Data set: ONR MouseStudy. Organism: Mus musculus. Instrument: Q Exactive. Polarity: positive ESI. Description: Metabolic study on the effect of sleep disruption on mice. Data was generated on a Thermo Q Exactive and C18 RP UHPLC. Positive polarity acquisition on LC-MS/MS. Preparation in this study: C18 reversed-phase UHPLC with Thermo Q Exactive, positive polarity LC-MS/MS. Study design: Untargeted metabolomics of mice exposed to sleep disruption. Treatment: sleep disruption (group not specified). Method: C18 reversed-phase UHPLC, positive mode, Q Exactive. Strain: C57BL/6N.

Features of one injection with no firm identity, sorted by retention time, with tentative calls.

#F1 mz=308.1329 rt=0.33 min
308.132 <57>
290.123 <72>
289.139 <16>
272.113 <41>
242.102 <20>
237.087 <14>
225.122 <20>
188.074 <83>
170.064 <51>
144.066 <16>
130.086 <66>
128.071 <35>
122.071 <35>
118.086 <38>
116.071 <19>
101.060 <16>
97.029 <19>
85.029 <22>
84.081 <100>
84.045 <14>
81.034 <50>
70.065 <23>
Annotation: C12H22NO8+; most likely C12H21NO8 as [M+H]+. No structure assigned. This scan alone may not settle the call. Estimated probability 0.76.

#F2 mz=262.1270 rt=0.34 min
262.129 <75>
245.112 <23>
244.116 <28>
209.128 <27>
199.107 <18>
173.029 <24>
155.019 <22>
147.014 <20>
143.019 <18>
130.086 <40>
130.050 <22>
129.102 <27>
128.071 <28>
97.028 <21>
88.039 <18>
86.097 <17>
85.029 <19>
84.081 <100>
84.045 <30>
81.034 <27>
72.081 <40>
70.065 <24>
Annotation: Fragment formulas: 130.086 C6H12NO2+, 128.071 C6H10NO2+, 84.081 C5H10N+, 84.045 C4H6NO+, 81.034 C5H5O+, 72.081 C4H10N+. Ion formula probably C11H20NO6+. Estimated probability 0.79.

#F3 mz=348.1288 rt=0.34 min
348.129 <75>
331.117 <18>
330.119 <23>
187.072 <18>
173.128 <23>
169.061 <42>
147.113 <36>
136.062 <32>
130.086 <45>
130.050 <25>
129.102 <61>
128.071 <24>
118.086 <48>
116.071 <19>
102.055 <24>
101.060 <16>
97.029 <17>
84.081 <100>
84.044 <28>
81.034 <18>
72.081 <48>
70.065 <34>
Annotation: Composition C14H22NO9+; not identified further. This scan alone may not settle the call. Estimated probability 0.91.

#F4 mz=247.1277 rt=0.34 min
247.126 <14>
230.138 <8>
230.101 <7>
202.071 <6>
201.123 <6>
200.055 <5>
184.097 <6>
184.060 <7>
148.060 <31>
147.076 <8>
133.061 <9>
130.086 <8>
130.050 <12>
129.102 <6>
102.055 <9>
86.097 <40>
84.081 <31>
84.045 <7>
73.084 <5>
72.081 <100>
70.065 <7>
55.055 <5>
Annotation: C10H19N2O5+; most likely C10H18N2O5 as [M+H]+. No structure assigned. This scan alone may not settle the call. Estimated probability 0.80.

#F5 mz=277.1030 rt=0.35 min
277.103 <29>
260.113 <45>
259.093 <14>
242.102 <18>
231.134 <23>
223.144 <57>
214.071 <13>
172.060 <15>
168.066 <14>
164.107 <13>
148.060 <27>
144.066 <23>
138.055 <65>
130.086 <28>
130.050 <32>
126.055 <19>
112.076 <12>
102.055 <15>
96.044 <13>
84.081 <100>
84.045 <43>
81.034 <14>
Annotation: Fragment formulas: 138.055 C7H8NO2+, 84.081 C5H10N+. Tentatively .gamma.-Glutamyl-L-glutamic Acid, NC(CCC(=O)NC(CCC(=O)O)C(=O)O)C(=O)O or a related isomer (C10H16N2O7, [M+H]+). Likely class: Carboxylic acids and derivatives. Estimated probability 0.67.
Ranked candidates for C10H16N2O7 [M+H]+: .gamma.-Glutamyl-L-glutamic Acid, NC(CCC(=O)NC(CCC(=O)O)C(=O)O)C(=O)O 34%; Glu-glu, NC(CCC(=O)O)C(=O)NC(CCC(=O)O)C(=O)O 6%; 2-[(4-amino-1-carboxy-4-oxobutyl)amino]pentanedioic acid, NC(=O)CCC(NC(CCC(=O)O)C(=O)O)C(=O)O 4%; other 56%

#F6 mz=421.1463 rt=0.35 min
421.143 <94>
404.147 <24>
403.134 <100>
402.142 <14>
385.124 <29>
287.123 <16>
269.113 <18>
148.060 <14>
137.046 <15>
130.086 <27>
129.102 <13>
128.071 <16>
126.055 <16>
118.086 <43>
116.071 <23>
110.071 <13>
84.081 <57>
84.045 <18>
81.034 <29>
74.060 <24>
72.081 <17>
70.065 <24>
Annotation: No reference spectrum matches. Candidate ion formulas, none certain: C16H25N2O11+ (score 0.50, explains 91%); C23H19F2N4O2+ (score 0.25, explains 92%). If right, neutral C16H24N2O11, [M+H]+. Under C16H25N2O11+: peaks explained: 403.134 C16H23N2O10+, 84.081 C5H10N+. Mass differences fit H2O to 403.134, 2 H2O to 385.124.

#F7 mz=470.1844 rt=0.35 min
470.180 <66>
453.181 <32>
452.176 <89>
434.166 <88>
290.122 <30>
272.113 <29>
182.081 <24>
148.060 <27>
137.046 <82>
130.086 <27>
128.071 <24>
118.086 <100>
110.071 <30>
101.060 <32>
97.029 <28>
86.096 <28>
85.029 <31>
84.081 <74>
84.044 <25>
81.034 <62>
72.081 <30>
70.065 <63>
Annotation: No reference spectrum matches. No confident formula. Mass differences fit H2O to 452.176, C6H12O6 to 290.122. Small ions: 118.086 C5H12NO2+, 86.096 C5H12N+, 85.029 C4H5O2+, 84.081 C5H10N+, 84.044 C4H6NO+, 72.081 C4H10N+, 70.065 C4H8N+. Often a marker: 86.096 (leucine or isoleucine immonium), 84.081 (lysine or pipecolate immonium), 84.044 (glutamate or glutamine fragment); isomers are possible.

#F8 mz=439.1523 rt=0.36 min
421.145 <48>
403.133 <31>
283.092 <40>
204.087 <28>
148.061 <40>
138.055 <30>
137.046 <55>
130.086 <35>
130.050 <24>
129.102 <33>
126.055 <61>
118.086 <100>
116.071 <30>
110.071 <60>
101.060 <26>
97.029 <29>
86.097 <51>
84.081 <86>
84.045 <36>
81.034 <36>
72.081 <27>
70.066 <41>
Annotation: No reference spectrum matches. Candidate ion formulas, none certain: C20H27N2O7S+ (score 0.39, explains 100%); C16H27N2O12+ (score 0.08, explains 95%). Mass differences fit 2 H2O to 403.133. Small ions: 130.050 C5H8NO3+, 118.086 C5H12NO2+, 116.071 C5H10NO2+, 86.097 C5H12N+, 84.081 C5H10N+, 84.045 C4H6NO+, 72.081 C4H10N+, 70.066 C4H8N+. Often a marker: 86.097 (leucine or isoleucine immonium), 84.081 (lysine or pipecolate immonium), 84.045 (glutamate or glutamine fragment); isomers are possible.

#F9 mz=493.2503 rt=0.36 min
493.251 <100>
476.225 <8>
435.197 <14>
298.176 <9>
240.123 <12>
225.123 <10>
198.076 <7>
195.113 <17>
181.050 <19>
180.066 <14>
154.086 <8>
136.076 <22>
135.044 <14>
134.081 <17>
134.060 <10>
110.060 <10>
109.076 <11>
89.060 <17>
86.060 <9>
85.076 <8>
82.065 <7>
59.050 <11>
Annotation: Ion formula probably C20H37N4O10+. Another ion of the same compound would help confirm this. Estimated probability 0.68.

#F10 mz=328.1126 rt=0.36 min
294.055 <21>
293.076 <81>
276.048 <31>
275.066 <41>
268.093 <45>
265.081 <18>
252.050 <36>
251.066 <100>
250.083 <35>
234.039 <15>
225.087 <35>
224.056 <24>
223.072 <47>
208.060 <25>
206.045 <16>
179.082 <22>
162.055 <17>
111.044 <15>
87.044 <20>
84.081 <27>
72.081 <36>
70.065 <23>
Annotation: Reads as metal adduct ion. Estimated probability 0.56.

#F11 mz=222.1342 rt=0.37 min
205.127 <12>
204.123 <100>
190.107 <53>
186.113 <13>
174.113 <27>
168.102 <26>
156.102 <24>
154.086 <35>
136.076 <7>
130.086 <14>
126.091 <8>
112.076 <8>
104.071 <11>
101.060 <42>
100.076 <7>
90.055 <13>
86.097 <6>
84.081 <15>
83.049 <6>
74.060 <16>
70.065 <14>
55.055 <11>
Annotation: Assigned ions: 204.123 C9H18NO4+, 190.107 C8H16NO4+, 154.086 C8H12NO2+, 101.060 C5H9O2+. Ion formula probably C9H20NO5+. Estimated probability 0.70.

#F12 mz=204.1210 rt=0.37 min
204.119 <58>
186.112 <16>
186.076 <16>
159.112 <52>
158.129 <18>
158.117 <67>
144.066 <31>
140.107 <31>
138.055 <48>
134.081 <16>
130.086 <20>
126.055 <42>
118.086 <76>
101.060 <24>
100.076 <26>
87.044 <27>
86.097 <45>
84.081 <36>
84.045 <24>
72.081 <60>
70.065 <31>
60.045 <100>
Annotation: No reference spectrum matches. No confident formula. Small ions: 144.066 C6H10NO3+, 134.081 C5H12NO3+, 118.086 C5H12NO2+.

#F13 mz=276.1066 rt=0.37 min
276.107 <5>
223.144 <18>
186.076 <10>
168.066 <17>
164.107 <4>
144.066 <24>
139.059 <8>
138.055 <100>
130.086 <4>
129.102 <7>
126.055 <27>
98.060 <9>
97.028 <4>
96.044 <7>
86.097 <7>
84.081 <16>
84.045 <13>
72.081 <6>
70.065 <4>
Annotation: Fragment formulas: 144.066 C6H10NO3+, 138.055 C7H8NO2+, 126.055 C6H8NO2+. Tentatively N-Acetylmuramic Acid, CC(=O)NC1C(O)OC(CO)C(O)C1OC(C)C(=O)O or a related isomer (C11H19NO8, [M+H-H2O]+). Estimated probability 0.59.
Ranked candidates: N-Acetylmuramic Acid, CC(=O)NC1C(O)OC(CO)C(O)C1OC(C)C(=O)O as [M+H-H2O]+ 35%; CC(O)=NC1C2OCC(O2)C(O)C1OC(C)C(=O)O as [M+H]+ 20%; C=CC(=O)N(C(C)=O)C1C(O)OC(CO)C(O)C1O as [M+H]+ 5%; other 40%

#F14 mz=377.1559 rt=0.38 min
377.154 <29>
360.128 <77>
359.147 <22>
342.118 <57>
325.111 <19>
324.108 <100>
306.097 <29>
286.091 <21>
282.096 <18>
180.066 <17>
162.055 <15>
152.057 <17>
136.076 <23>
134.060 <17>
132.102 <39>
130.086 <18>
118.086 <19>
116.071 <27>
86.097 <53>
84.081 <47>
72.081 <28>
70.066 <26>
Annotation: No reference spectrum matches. Candidate ion formulas, none certain: C15H25N2O9+ (score 0.69, explains 96%); C16H29N2O4S2+ (score 0.21, explains 96%). If right, neutral C15H24N2O9, [M+H]+. Under C15H25N2O9+: assigned ions: 360.128 C15H22NO9+, 342.118 C15H20NO8+, 324.108 C15H18NO7+, 132.102 C6H14NO2+, 86.097 C5H12N+, 84.081 C5H10N+. Mass differences fit NH3 to 360.128, H2O to 359.147, H2O + NH3 to 342.118, C3H9NO2 to 286.091.

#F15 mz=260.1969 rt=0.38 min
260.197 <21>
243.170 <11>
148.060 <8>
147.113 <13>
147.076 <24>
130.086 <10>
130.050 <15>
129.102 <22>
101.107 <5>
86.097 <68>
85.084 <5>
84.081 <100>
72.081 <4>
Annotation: Assigned ions: 86.097 C5H12N+, 84.081 C5H10N+. [M+H]+ of C12H25N3O3; probably H-Lys-Leu-OH, CC(C)CC(NC(=O)C(N)CCCCN)C(=O)O or a near isomer. Likely class: Carboxylic acids and derivatives. Estimated probability 0.74.
Ranked candidates for C12H25N3O3 [M+H]+: Lysyl-Isoleucine, CCC(C)C(NC(=O)C(N)CCCCN)C(=O)O 9%; isoleucyl-lysine, CCC(C)C(N)C(=O)NC(CCCCN)C(=O)O 5%; H-Lys-Leu-OH, CC(C)CC(NC(=O)C(N)CCCCN)C(=O)O 5%; 6-amino-2-(2-aminohexanoylamino)hexanoic acid, CCCCC(N)C(=O)NC(CCCCN)C(=O)O 3%; other 78%

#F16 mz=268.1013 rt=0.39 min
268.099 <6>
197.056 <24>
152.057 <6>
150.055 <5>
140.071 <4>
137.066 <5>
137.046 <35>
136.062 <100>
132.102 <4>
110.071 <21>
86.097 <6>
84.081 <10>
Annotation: Fragment formulas: 137.046 C5H5N4O+, 136.062 C5H6N5+. Likely Adenosine, Nc1ncnc2c1ncn2C1OC(CO)C(O)C1O (C10H13N5O4, [M+H]+). Likely class: Purine nucleosides. Estimated probability 0.72.
Ranked candidates for C10H13N5O4 [M+H]+: Adenosine, Nc1ncnc2c1ncn2C1OC(CO)C(O)C1O 72%; other 28%

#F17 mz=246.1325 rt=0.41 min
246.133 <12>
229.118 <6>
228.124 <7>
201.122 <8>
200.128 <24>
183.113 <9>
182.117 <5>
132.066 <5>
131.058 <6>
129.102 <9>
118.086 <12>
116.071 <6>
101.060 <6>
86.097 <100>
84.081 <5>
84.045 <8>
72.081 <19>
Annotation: Fragment formulas: 200.128 C10H18NO3+, 118.086 C5H12NO2+, 86.097 C5H12N+, 72.081 C4H10N+. C11H20NO5+; most likely C11H19NO5 as [M+H]+. No structure assigned. Likely class: Carboxylic acids and derivatives. Estimated probability 0.88.
Ranked candidates for C11H19NO5 [M+H]+: CC(C)CC(C(=O)O)N1CC(O)CC1C(=O)O 11%; other 89%

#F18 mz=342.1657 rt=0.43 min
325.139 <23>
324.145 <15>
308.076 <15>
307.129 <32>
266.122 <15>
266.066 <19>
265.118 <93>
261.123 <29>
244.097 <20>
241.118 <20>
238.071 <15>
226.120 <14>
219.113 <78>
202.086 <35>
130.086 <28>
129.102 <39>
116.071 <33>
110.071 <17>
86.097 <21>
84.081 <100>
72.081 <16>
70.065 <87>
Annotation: Reads as metal adduct ion. Estimated probability 0.58.

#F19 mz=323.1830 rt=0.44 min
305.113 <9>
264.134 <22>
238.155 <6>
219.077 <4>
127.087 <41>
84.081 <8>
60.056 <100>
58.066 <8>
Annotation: Assigned ions: 264.134 C13H18N3O3+, 238.155 C12H20N3O2+, 219.077 C11H11N2O3+, 127.087 C6H11N2O+, 84.081 C5H10N+, 58.066 C3H8N+. Ion formula probably C14H23N6O3+. Estimated probability 0.58.

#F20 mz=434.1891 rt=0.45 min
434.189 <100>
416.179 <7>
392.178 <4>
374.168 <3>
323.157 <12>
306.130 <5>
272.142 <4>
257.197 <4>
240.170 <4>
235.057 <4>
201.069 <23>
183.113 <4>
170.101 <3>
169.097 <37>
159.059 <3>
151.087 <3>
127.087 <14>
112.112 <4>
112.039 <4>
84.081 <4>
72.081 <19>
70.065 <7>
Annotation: Fragment formulas: 323.157 C12H27N4O2S2+, 169.097 C8H13N2O2+, 127.087 C6H11N2O+, 72.081 C4H10N+. C17H32N5O4S2+; most likely C17H31N5O4S2 as [M+H]+. No structure assigned. Likely class: Carboxylic acids and derivatives. Estimated probability 0.87.

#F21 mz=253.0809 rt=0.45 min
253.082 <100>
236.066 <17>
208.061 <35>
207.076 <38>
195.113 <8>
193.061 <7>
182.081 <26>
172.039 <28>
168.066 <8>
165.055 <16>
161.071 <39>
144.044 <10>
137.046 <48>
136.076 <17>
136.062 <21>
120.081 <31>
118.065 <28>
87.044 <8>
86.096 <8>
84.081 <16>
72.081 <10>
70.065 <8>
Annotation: Fragments: 207.076 C10H11N2O3+, 161.071 C9H9N2O+. C11H13N2O5+; most likely C11H12N2O5 as [M+H]+. No structure assigned. Estimated probability 0.80.
Ranked candidates for C11H12N2O5 [M+H]+: 2-[(2-aminobenzoyl)amino]butanedioic acid, Nc1ccccc1C(=O)NC(CC(=O)O)C(=O)O 10%; other 90%

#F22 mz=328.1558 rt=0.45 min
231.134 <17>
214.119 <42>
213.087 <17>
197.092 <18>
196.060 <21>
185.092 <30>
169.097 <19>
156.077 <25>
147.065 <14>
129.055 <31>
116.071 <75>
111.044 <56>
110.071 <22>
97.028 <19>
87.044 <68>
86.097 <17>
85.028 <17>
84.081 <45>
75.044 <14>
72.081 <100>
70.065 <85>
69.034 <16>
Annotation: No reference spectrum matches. Candidate ion formulas, none certain: C11H26N3O6S+ (score 0.08, explains 96%). Small ions: 116.071 C5H10NO2+, 87.044 C4H7O2+, 86.097 C5H12N+, 85.028 C4H5O2+, 84.081 C5H10N+, 75.044 C3H7O2+, 72.081 C4H10N+, 70.065 C4H8N+. Often a marker: 86.097 (leucine or isoleucine immonium), 84.081 (lysine or pipecolate immonium), 70.065 (proline immonium); isomers are possible.
